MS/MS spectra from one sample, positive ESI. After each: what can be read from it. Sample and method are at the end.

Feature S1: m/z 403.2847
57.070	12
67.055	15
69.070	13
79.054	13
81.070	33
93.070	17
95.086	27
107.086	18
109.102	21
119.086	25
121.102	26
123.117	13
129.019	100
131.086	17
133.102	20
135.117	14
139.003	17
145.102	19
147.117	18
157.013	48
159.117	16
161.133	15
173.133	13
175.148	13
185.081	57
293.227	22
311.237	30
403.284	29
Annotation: Fragments with one fitting formula: 129.019 C5H5O4+, 121.102 C9H13+, 119.086 C9H11+, 95.086 C7H11+, 81.070 C6H9+. Observed at 5.5 min.

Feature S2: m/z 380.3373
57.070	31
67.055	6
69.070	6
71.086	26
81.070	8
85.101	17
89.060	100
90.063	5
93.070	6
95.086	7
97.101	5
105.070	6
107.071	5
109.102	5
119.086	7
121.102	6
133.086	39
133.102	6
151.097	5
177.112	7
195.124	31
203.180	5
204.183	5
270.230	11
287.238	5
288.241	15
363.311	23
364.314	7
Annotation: Assigned ions: 195.124 C8H19O5+, 71.086 C5H11+, 57.070 C4H9+. Likely 3,6,9,12-Tetraoxatetracosan-1-ol, CCCCCCCCCCCCOCCOCCOCCOCCO or a close isomer (C20H42O5, [M+NH4]+). Likely class: Organooxygen compounds. (p = 0.73). Observed at 5.5 min.
Candidates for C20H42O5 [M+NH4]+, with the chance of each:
3,6,9,12-Tetraoxatetracosan-1-ol, CCCCCCCCCCCCOCCOCCOCCOCCO (0.73)
2-[2-[2-[2-(3-methylundecoxy)ethoxy]ethoxy]ethoxy]ethanol, CCCCCCCCC(C)CCOCCOCCOCCOCCO (0.03)
none of these (0.24)

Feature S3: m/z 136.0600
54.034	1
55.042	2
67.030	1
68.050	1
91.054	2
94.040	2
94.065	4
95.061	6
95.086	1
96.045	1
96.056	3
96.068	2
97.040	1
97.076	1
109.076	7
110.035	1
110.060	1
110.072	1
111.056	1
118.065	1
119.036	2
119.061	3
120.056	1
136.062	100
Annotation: Fragment formulas: 119.036 C5H3N4+, 96.056 C4H6N3+, 94.040 C4H4N3+, 54.034 C3H4N+. Best ion formula, uncertain: C5H6N5+. Observed at 5.7 min.

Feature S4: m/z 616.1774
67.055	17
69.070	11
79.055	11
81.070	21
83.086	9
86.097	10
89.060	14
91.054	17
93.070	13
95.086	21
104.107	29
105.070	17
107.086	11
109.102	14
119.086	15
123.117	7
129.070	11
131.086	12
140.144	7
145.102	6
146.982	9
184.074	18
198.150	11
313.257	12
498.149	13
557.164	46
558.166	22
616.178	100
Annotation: Fragments with one fitting formula: 105.070 C8H9+, 104.107 C5H14NO+, 95.086 C7H11+, 81.070 C6H9+, 67.055 C5H7+. Often a marker: 104.107 (choline); isomers are possible. Observed at 5.6 min.

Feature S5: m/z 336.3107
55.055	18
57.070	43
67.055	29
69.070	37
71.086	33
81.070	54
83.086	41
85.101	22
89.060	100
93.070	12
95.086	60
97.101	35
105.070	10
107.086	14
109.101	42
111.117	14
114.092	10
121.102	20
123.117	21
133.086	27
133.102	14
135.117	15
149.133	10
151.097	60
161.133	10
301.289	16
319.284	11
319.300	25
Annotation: Fragment formulas: 151.097 C6H15O4+, 95.086 C7H11+. Likely Triethylene Glycol Monododecyl Ether, CCCCCCCCCCCCOCCOCCOCCO or a close isomer (C18H38O4, [M+NH4]+). (p = 0.76). Observed at 5.5 min.
Candidates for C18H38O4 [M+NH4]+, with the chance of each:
Triethylene Glycol Monododecyl Ether, CCCCCCCCCCCCOCCOCCOCCO (0.76)
2-[2-[2-(3-methylundecoxy)ethoxy]ethoxy]ethanol, CCCCCCCCC(C)CCOCCOCCOCCO (0.03)
none of these (0.21)

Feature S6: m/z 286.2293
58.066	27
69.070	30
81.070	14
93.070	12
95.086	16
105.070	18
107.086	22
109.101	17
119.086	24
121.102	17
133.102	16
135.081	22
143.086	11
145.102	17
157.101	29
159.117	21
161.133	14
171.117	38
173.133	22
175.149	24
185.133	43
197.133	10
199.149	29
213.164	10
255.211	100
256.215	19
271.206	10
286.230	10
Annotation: Fragments with one fitting formula: 171.117 C13H15+, 157.101 C12H13+, 119.086 C9H11+, 69.070 C5H9+, 58.066 C3H8N+. Observed at 5.7 min.

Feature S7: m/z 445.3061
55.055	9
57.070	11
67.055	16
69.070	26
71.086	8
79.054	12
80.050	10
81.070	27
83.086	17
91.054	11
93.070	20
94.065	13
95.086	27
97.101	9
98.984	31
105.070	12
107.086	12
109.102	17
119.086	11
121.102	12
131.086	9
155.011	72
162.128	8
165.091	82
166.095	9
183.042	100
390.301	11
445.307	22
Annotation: Best ion formula, uncertain: C26H41N2O4+. Another ion of the same compound would help confirm this. (p = 0.88). Observed at 5.7 min.

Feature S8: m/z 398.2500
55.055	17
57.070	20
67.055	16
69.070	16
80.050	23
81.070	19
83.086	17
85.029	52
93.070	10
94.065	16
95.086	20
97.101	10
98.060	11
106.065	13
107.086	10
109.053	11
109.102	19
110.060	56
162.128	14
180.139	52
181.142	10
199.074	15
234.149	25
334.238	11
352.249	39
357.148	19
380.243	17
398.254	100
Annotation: Fragments with one fitting formula: 110.060 C6H8NO+, 95.086 C7H11+, 85.029 C4H5O2+, 80.050 C5H6N+, 57.070 C4H9+. Observed at 5.7 min.

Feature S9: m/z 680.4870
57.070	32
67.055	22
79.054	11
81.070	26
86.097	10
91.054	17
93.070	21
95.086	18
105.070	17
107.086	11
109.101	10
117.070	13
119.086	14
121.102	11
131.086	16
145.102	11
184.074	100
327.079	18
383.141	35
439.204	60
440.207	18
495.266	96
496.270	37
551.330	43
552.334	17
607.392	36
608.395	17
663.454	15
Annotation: Fragments with one fitting formula: 95.086 C7H11+, 93.070 C7H9+, 81.070 C6H9+, 67.055 C5H7+, 57.070 C4H9+. Observed at 5.6 min.

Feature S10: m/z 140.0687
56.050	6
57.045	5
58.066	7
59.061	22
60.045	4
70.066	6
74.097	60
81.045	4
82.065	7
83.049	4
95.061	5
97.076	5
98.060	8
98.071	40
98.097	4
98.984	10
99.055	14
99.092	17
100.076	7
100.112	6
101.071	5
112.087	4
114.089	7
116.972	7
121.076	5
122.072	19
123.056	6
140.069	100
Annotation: Fragments with one fitting formula: 100.076 C5H10NO+, 99.055 C4H7N2O+, 98.071 C4H8N3+, 98.060 C5H8NO+, 59.061 C2H7N2+. Observed at 5.6 min.

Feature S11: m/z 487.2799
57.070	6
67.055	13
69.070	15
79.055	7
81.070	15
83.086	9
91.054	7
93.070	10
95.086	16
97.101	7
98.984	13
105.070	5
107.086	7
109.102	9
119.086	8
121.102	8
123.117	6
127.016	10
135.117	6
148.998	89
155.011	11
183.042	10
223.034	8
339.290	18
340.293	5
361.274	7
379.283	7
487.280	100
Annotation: Tentatively CCCCCCCCC=CCCCCCCCC(=O)OCC(O)COP(=O)(O)OCC or a related isomer (C23H45O7P, [M+Na]+). Likely class: Glycerophospholipids. (p = 0.51). Observed at 5.6 min.
Candidates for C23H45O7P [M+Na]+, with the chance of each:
CCCCCCCCC=CCCCCCCCC(=O)OCC(O)COP(=O)(O)OCC (0.44)
CCCCCCCCC=CCCCCCCCC(=O)OCC(O)COP(=O)(OC)OC (0.12)
CCCCCCCCC=CCCCCCCCC(=O)OC(CO)COP(=O)(O)OCC (in silico) (0.03)
none of these (0.41)

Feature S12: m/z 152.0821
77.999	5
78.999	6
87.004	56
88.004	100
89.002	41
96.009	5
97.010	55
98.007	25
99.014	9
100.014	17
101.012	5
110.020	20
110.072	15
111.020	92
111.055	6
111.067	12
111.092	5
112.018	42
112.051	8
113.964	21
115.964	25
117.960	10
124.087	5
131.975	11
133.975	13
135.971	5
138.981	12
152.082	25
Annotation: Best ion formula, uncertain: C7H10N3O+. The call may need more than this one scan. Some main peaks are unassigned, so the spectrum may be mixed. Observed at 5.5 min.

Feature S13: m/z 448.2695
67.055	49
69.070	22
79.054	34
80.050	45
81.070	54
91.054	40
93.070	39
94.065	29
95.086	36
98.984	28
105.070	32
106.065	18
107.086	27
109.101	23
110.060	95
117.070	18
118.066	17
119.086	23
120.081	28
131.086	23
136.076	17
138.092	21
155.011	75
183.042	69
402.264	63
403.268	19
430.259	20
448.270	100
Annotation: Precursor loses H2O to 430.259, CH2O2 to 402.264. Fragments with one fitting formula: 110.060 C6H8NO+, 91.054 C7H7+, 81.070 C6H9+, 80.050 C5H6N+, 67.055 C5H7+. Often a marker: 91.054 (benzyl or tropylium); isomers are possible. Observed at 5.7 min.

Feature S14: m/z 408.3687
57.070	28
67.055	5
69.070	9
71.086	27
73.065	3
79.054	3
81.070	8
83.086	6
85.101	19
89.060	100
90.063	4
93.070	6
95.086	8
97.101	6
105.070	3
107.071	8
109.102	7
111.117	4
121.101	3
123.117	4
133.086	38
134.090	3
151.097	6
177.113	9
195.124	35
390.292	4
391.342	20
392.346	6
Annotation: Fragment formulas: 391.342 C22H47O5+, 195.124 C8H19O5+, 85.101 C6H13+, 71.086 C5H11+, 69.070 C5H9+, 57.070 C4H9+. Tentatively 2-[2-[2-(2-tetradecoxyethoxy)ethoxy]ethoxy]ethanol, CCCCCCCCCCCCCCOCCOCCOCCOCCO or a related isomer (C22H46O5, [M+NH4]+). Likely class: Organooxygen compounds. (p = 0.67). Observed at 5.7 min.
Candidates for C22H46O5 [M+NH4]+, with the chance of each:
2-[2-[2-(2-tetradecoxyethoxy)ethoxy]ethoxy]ethanol, CCCCCCCCCCCCCCOCCOCCOCCOCCO (0.67)
none of these (0.33)

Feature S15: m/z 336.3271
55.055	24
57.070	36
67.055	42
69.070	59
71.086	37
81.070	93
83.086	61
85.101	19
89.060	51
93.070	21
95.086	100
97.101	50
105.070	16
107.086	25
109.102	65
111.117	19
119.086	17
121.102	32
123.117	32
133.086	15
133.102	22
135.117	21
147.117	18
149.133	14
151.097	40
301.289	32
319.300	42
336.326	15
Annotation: Fragment formulas: 109.102 C8H13+, 95.086 C7H11+, 81.070 C6H9+. The ion is C22H42NO+. (p = 0.97). Observed at 5.5 min.

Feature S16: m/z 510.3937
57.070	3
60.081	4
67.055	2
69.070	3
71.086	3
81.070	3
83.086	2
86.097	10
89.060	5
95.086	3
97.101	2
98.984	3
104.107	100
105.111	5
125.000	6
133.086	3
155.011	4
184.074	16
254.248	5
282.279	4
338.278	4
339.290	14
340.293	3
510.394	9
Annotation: Main product ions: 184.074 C5H15NO4P+, 104.107 C5H14NO+. Ion C26H57NO6P+, likely [M+H]+ of C26H56NO6P; structure open. Likely class: Glycerophospholipids. (p = 0.86). Observed at 5.5 min.

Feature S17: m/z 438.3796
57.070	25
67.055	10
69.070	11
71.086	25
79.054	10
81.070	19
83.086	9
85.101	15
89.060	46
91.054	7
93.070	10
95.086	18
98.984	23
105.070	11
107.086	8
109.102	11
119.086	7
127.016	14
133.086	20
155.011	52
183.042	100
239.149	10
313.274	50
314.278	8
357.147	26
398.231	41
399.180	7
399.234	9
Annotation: Ion C23H52NO6+, likely [M+NH4]+ of C23H48O6; structure open. Observed at 5.6 min.

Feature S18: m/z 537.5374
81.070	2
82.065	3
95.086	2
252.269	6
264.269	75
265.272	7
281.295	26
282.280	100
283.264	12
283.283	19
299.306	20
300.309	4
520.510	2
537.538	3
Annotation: Main product ions: 282.280 C18H36NO+, 281.295 C18H37N2+, 264.269 C18H34N+. Best ion formula, uncertain: C34H69N2O2+. (p = 0.63). Observed at 5.7 min.
Candidates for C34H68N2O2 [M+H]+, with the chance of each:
N-[2-(hexadecanoylamino)ethyl]hexadecanamide, CCCCCCCCCCCCCCCC(=O)NCCNC(=O)CCCCCCCCCCCCCCC (0.29)
N-(2-aminoethyl)-N-hexadecanoylhexadecanamide, CCCCCCCCCCCCCCCC(=O)N(CCN)C(=O)CCCCCCCCCCCCCCC (0.04)
none of these (0.67)

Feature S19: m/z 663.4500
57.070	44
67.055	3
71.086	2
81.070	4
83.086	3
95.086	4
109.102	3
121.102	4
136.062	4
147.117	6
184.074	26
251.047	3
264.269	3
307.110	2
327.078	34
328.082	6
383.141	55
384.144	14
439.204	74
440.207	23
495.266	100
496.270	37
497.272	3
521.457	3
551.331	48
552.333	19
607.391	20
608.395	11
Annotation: Fragments with one fitting formula: 147.117 C11H15+, 57.070 C4H9+. Observed at 5.7 min.

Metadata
Organism: Mus musculus
Acquired on: Q Exactive
Study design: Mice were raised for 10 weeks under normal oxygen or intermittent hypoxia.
Sample: material: pulmonary artery
Title: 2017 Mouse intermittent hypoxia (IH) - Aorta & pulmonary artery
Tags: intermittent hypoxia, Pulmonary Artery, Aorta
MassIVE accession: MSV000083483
